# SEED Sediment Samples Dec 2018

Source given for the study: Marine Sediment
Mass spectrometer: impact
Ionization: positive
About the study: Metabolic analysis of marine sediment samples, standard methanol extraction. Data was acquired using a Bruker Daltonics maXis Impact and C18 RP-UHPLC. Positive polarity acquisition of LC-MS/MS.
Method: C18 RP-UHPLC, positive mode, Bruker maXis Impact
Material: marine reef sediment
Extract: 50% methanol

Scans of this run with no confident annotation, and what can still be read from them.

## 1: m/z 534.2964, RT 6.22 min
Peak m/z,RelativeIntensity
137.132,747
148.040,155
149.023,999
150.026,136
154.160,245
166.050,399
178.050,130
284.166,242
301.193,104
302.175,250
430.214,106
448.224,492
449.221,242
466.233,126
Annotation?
Losses from the precursor: C5H8 to 466.233. By mass alone: 137.132 C10H17+. No confident formula. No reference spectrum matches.

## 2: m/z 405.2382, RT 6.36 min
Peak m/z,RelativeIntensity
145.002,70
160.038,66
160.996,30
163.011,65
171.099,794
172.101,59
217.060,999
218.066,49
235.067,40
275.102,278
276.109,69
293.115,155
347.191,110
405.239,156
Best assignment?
C18H39NaO6P+; most likely C18H39O6P as [M+Na]+. No structure assigned. Confidence 0.78.
Peaks: 405.239 C18H39NaO6P+ (precursor); 275.102 C10H21NaO5P+; 217.060 C7H15NaO4P+; 171.099 C7H16NaO3+; 145.002 C3H7NaO3P+

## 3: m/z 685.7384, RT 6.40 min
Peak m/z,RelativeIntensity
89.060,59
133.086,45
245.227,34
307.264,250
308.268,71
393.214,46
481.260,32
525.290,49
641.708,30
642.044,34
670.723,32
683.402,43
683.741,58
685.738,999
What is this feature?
By mass alone: 133.086 C6H13O3+, 89.060 C4H9O2+. Commonly read as 133.086 (polyethylene glycol unit), 89.060 (polyethylene glycol unit), though other structures fit. No confident formula. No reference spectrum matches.

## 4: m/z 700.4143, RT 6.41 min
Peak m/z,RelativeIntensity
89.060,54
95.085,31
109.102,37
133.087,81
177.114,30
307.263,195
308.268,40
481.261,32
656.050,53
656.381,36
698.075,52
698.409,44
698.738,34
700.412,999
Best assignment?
By mass alone: 95.085 C7H11+, 89.060 C4H9O2+. Commonly read as 89.060 (polyethylene glycol unit), though other structures fit. No confident formula. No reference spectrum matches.

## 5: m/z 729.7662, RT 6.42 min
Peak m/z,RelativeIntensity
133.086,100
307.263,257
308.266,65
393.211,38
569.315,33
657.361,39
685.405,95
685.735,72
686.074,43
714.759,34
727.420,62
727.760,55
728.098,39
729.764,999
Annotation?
By mass alone: 133.086 C6H13O3+. Commonly read as 133.086 (polyethylene glycol unit), though other structures fit. No confident formula. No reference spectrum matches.

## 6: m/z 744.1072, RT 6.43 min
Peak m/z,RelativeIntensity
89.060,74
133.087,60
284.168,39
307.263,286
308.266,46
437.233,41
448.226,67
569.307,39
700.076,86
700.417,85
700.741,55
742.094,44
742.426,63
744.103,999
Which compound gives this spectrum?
By mass alone: 89.060 C4H9O2+. Commonly read as 89.060 (polyethylene glycol unit), though other structures fit. No confident formula. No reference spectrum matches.

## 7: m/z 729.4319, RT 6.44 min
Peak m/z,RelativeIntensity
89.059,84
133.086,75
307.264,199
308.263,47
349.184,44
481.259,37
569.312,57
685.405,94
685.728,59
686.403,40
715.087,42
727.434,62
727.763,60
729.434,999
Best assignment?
By mass alone: 133.086 C6H13O3+, 89.059 C4H9O2+. Commonly read as 133.086 (polyethylene glycol unit), 89.059 (polyethylene glycol unit), though other structures fit. No confident formula. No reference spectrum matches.

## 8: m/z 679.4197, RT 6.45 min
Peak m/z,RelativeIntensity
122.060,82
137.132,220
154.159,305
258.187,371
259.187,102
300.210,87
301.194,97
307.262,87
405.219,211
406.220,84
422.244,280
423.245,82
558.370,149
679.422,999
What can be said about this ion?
C42H55N4O4+; most likely C42H54N4O4 as [M+H]+. No structure assigned. Confidence 0.76.
Peaks: 679.422 C42H55N4O4+ (precursor); 558.370 C35H48N3O3+; 422.244 C25H32N3O3+; 405.219 C25H29N2O3+; 307.262 C18H33N3O+•; 301.194 C23H25+; 154.159 C10H20N+; 137.132 C10H17+; 122.060 C7H8NO+

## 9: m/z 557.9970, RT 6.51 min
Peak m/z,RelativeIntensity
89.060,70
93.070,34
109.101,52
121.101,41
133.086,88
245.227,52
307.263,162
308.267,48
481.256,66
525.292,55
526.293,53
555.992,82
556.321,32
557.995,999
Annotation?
By mass alone: 133.086 C6H13O3+, 121.101 C9H13+, 109.101 C8H13+, 93.070 C7H9+, 89.060 C4H9O2+. Commonly read as 133.086 (polyethylene glycol unit), 89.060 (polyethylene glycol unit), though other structures fit. No confident formula. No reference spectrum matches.

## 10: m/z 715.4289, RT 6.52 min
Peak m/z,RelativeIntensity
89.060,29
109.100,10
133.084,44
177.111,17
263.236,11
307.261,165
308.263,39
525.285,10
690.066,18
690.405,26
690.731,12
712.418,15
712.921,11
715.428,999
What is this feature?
By mass alone: 89.060 C4H9O2+. Commonly read as 89.060 (polyethylene glycol unit), though other structures fit. No confident formula. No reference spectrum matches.

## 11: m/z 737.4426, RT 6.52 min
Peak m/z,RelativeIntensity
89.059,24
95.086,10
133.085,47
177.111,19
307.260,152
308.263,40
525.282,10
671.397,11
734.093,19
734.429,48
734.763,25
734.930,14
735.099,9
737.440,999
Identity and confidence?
By mass alone: 95.086 C7H11+, 89.059 C4H9O2+. Commonly read as 89.059 (polyethylene glycol unit), though other structures fit. No confident formula. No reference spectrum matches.

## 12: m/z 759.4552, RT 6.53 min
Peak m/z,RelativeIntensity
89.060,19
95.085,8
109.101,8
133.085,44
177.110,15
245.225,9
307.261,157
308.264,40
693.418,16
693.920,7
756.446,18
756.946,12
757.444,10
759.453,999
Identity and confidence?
By mass alone: 109.101 C8H13+, 89.060 C4H9O2+. No confident formula. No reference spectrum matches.

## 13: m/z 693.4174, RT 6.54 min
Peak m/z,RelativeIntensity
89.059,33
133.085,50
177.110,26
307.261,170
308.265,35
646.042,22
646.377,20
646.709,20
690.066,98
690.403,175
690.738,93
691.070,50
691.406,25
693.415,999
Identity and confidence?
By mass alone: 89.059 C4H9O2+. Commonly read as 89.059 (polyethylene glycol unit), though other structures fit. No confident formula. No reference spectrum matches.

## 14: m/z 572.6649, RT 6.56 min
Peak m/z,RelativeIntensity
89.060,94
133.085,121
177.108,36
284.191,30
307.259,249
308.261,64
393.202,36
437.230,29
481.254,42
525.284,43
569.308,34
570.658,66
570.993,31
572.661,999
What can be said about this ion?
By mass alone: 89.060 C4H9O2+. Commonly read as 89.060 (polyethylene glycol unit), though other structures fit. No confident formula. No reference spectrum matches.

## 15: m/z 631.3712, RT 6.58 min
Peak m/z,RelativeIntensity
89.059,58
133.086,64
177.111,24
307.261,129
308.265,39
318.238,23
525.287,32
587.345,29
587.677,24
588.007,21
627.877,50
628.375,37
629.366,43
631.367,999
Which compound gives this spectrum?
By mass alone: 133.086 C6H13O3+, 89.059 C4H9O2+. Commonly read as 133.086 (polyethylene glycol unit), 89.059 (polyethylene glycol unit), though other structures fit. No confident formula. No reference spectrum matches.
